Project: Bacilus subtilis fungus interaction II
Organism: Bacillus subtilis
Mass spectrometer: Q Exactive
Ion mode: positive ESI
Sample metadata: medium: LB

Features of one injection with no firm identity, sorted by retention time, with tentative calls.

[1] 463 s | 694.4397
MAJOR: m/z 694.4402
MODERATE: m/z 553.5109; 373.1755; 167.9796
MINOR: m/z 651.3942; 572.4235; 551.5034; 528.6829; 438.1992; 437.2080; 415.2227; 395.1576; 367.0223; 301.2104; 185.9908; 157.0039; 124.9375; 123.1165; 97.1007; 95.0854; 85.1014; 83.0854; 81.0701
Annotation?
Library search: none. Formula: undetermined. Fragments with one fitting formula: 95.0854 C7H11+, 85.1014 C6H13+, 83.0854 C6H11+, 81.0701 C6H9+.

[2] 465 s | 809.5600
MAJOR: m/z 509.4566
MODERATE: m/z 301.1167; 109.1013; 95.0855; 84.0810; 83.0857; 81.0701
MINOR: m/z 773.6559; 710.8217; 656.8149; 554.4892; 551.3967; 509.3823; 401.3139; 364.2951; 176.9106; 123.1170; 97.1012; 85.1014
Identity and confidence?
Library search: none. Formula: undetermined. Fragments with one fitting formula: 123.1170 C9H15+, 109.1013 C8H13+, 97.1012 C7H13+, 95.0855 C7H11+, 84.0810 C5H10N+, 83.0857 C6H11+, 81.0701 C6H9+.

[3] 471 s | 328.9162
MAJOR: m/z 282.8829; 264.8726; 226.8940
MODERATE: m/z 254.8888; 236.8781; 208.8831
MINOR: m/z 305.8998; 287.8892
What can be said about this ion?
Likely inorganic or metal-containing ion. (p = 0.80)
